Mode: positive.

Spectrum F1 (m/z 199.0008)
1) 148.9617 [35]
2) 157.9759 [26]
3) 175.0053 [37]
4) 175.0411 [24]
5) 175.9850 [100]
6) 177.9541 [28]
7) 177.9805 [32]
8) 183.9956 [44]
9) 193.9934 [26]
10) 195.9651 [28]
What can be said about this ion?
Reads as inorganic or metal-containing ion. A better scan would help confirm this. Observed at 0.5 min.

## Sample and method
Run details: blank or medium control
